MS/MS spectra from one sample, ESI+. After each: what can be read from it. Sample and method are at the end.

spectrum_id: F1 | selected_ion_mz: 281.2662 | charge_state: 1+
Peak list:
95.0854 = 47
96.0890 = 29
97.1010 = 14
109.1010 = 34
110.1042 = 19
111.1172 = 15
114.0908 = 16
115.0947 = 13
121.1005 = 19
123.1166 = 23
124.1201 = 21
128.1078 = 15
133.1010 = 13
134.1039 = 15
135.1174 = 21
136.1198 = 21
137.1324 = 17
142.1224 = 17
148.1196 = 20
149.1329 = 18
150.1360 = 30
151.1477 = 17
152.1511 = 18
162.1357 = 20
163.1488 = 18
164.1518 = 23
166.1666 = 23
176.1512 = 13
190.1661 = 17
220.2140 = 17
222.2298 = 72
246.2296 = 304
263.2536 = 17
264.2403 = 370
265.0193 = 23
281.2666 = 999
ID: The ion is C18H34NO+. The selected precursor is its M+1 isotope peak. RT 11.9 min.

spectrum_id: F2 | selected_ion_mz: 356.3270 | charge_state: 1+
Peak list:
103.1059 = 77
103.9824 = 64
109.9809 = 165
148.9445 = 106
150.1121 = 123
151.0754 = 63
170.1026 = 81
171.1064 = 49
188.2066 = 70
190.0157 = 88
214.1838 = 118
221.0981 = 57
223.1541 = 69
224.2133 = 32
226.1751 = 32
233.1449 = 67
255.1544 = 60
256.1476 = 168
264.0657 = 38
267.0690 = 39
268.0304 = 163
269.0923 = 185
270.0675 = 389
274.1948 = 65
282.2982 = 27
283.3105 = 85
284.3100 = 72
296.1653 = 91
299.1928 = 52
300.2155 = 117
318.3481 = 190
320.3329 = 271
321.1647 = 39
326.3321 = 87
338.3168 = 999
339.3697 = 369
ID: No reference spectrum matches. No confident formula. Mass differences fit H2O to 338.3168. By mass alone: 151.0754 C9H11O2+, 150.1121 C6H16NO3+. RT 11.6 min.

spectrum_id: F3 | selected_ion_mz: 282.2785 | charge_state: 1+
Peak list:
95.0852 = 107 = C7H11+
97.0646 = 34 = C6H9O+
97.1009 = 117 = C7H13+
100.0754 = 57 = C5H10NO+
107.0854 = 42 = C8H11+
109.1010 = 98 = C8H13+
111.0803 = 55 = C7H11O+
111.1167 = 95 = C8H15+
114.0912 = 96 = C6H12NO+
121.1011 = 109 = C9H13+
123.1168 = 60 = C9H15+
125.0961 = 42 = C8H13O+
125.1325 = 33 = C9H17+
127.1118 = 47 = C8H15O+
128.1070 = 85 = C7H14NO+
135.1168 = 135 = C10H15+
137.1322 = 36 = C10H17+
139.1118 = 106 = C9H15O+
142.1227 = 63 = C8H16NO+
149.1324 = 107 = C11H17+
151.1480 = 31 = C11H19+
153.1275 = 44 = C10H17O+
156.1384 = 46 = C9H18NO+
163.1480 = 70
167.1433 = 35 = C11H19O+
170.1540 = 43 = C10H20NO+
177.1638 = 46
181.1588 = 31 = C12H21O+
184.1696 = 33 = C11H22NO+ (C7H14 lost)
191.1794 = 40
198.1854 = 39 = C12H24NO+ (C6H12 lost)
247.2058 = 61
247.2423 = 343 = C18H31+ (H2O + NH3 lost)
265.2162 = 208
265.2527 = 303 = C18H33O+ (NH3 lost)
282.2792 = 999 = C18H36NO+ (precursor)
ID: Tentatively the lipid FA 18:1 amide (C18H35NO, [M+H]+). RT 11.0 min.

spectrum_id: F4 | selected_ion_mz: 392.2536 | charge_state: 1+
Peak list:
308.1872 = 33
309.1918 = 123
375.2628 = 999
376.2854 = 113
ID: The ion is C21H34N3O4+. This scan alone may not settle the call. Some main peaks are unassigned, so the spectrum may be mixed. RT 10.8 min.

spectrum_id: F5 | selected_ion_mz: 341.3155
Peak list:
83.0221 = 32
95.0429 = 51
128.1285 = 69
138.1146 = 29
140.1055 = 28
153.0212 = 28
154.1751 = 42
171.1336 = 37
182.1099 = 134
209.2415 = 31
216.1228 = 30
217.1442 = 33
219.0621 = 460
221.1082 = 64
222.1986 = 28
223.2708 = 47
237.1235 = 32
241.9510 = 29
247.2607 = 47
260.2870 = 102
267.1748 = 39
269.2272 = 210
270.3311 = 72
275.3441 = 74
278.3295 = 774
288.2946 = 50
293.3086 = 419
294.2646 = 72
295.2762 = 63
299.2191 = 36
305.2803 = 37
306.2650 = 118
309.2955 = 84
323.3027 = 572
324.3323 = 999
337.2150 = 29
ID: Best ion formula, uncertain: C20H41N2O2+. Some main peaks are unassigned, so the spectrum may be mixed. RT 11.5 min.

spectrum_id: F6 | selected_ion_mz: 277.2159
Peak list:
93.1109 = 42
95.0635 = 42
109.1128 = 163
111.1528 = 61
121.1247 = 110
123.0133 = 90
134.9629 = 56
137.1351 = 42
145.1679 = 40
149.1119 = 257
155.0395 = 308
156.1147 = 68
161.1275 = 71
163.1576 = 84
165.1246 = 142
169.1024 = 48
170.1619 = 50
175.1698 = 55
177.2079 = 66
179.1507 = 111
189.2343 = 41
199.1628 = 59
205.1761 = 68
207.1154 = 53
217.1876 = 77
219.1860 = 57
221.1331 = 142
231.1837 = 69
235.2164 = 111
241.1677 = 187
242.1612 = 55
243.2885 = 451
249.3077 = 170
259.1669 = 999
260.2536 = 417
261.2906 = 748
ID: The ion is C18H29O2+. This scan alone may not settle the call. Some main peaks are unassigned, so the spectrum may be mixed. RT 11.3 min.

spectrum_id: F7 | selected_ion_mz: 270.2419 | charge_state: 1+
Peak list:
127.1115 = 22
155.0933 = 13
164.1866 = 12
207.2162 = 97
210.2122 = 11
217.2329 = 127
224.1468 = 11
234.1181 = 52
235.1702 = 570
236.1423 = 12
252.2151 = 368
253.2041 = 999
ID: The ion is C16H32NO2+. This scan alone may not settle the call. Some main peaks are unassigned, so the spectrum may be mixed. RT 12.7 min.

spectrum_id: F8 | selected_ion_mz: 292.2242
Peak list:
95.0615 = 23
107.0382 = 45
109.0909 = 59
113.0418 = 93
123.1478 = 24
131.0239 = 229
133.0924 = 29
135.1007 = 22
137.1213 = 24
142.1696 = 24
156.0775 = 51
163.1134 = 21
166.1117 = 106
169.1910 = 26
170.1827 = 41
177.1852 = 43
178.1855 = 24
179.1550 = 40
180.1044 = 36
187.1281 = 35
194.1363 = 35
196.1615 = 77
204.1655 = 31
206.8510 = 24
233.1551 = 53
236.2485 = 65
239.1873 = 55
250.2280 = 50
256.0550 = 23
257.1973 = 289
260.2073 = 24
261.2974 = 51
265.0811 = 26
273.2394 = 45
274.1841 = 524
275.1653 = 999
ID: The ion is C16H31NNaO2+. Another ion of the same compound would help confirm this. Some main peaks are unassigned, so the spectrum may be mixed. RT 11.4 min.

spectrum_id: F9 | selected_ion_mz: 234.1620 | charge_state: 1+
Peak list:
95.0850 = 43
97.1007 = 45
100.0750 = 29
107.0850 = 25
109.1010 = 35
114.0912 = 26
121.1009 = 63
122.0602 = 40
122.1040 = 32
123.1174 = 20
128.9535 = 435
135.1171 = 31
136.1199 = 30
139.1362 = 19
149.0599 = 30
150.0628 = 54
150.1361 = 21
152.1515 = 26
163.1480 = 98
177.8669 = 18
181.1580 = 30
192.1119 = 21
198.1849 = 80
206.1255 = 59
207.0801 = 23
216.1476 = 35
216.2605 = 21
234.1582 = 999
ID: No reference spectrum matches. No confident formula. Mass differences fit HCl to 198.1849. By mass alone: 163.1480 C12H19+, 135.1171 C10H15+, 122.0602 C7H8NO+, 114.0912 C6H12NO+, 97.1007 C7H13+. RT 11.1 min.

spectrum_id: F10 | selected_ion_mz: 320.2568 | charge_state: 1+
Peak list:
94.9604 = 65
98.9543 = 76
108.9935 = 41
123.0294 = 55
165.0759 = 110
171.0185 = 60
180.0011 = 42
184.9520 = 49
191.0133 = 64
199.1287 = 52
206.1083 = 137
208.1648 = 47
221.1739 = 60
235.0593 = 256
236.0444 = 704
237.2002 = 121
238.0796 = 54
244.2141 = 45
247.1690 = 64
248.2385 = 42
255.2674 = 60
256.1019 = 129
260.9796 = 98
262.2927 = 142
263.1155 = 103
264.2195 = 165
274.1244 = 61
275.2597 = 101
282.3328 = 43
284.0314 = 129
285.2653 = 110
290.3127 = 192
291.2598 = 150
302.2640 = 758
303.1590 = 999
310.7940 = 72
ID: Best ion formula, uncertain: C20H34NO2+. This scan alone may not settle the call. Some main peaks are unassigned, so the spectrum may be mixed. RT 11.1 min.

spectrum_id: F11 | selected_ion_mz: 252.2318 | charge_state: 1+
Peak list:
93.0697 = 30
95.0851 = 193 = C7H11+
97.1009 = 68 = C7H13+
100.0754 = 44 = C5H10NO+
105.0697 = 27
107.0853 = 57 = C8H11+
109.1010 = 162 = C8H13+
114.0911 = 83 = C6H12NO+
119.0853 = 49 = C9H11+
121.1010 = 81 = C9H13+
123.0806 = 29
123.1167 = 142 = C9H15+
128.1068 = 66 = C7H14NO+
133.1011 = 116 = C10H13+
135.1168 = 122 = C10H15+
137.0955 = 39 = C9H13O+
137.1323 = 137 = C10H17+
139.1115 = 40 = C9H15O+
142.1226 = 54 = C8H16NO+
147.1166 = 109
149.1320 = 49 = C11H17+
151.1110 = 32
151.1480 = 152 = C11H19+
153.1274 = 31
156.1382 = 38 = C9H18NO+ (C7H12 lost)
161.1322 = 104
163.1478 = 31
165.1273 = 27
170.1534 = 40 = C10H20NO+ (C6H10 lost)
175.1483 = 46 = C13H19+ (C3H11NO lost)
177.1637 = 30
191.1789 = 68 = C14H23+ (C2H7NO lost)
193.1948 = 140 = C14H25+ (C2H5NO lost)
217.1949 = 794 = C16H25+ (H2O + NH3 lost)
235.2054 = 812 = C16H27O+ (NH3 lost)
252.2319 = 999 = C16H30NO+ (precursor)
ID: C16H30NO+; most likely C16H29NO as [M+H]+. No structure assigned. RT 11.2 min.

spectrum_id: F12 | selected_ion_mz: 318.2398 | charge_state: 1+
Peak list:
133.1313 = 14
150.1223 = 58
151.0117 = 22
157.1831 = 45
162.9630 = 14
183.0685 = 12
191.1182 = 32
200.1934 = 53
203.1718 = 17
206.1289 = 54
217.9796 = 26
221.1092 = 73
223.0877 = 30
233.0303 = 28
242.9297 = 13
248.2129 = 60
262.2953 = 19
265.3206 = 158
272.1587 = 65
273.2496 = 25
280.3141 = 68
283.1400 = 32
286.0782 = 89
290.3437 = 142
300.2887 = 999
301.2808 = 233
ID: The ion is C18H33NNaO2+. Another ion of the same compound would help confirm this. Some main peaks are unassigned, so the spectrum may be mixed. RT 10.6 min.

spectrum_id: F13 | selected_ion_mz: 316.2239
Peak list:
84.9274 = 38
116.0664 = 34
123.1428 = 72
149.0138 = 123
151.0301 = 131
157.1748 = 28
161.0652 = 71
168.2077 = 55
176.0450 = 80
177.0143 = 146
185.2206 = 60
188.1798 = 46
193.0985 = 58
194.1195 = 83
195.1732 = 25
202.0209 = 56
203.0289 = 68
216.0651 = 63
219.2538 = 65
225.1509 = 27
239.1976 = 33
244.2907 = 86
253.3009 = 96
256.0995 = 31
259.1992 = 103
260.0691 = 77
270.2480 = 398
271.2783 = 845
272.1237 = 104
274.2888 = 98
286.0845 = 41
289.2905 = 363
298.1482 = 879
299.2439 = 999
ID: The ion is C18H31NNaO2+. Another ion of the same compound would help confirm this. Some main peaks are unassigned, so the spectrum may be mixed. RT 11.7 min.

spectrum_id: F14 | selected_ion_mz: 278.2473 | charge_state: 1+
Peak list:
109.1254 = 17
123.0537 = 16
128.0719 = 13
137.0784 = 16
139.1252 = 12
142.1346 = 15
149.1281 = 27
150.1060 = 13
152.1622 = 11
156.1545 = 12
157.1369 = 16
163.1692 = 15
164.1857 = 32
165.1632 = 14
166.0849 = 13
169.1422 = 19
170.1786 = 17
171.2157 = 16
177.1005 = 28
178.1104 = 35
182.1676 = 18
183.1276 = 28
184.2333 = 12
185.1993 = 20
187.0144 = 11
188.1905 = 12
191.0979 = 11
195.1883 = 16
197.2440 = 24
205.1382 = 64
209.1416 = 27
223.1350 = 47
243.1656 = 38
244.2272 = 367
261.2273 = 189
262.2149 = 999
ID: Best ion formula, uncertain: C18H32NO+. RT 11.6 min.

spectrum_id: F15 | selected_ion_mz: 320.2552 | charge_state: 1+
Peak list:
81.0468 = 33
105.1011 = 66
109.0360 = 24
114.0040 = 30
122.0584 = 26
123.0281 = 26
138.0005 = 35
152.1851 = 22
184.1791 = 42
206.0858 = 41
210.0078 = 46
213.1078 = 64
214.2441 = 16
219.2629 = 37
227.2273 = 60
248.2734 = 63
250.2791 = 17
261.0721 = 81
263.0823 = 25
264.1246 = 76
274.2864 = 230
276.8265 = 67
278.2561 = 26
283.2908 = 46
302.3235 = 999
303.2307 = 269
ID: Best ion formula, uncertain: C18H35NNaO2+. Another ion of the same compound would help confirm this. Some main peaks are unassigned, so the spectrum may be mixed. RT 12.2 min.

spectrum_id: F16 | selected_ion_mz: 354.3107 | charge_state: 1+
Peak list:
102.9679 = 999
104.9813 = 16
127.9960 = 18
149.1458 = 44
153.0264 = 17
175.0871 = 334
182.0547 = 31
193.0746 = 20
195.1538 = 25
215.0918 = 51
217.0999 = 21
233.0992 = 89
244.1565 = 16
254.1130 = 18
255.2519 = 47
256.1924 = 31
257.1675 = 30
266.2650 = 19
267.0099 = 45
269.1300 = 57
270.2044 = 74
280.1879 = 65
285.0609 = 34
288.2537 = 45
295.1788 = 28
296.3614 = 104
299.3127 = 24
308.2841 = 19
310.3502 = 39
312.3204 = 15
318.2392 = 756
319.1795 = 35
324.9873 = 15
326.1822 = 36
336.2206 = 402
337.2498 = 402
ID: Likely siloxane background ion. This scan alone may not settle the call. RT 11.9 min.

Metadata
Species: Homo sapiens
MS platform: LTQ Orbitrap Velos
Treatment: icMERS-CoV infection
Material: Calu-3 2B4 cells
Time: 3 hours
Method: lipidomics, positive mode
Project: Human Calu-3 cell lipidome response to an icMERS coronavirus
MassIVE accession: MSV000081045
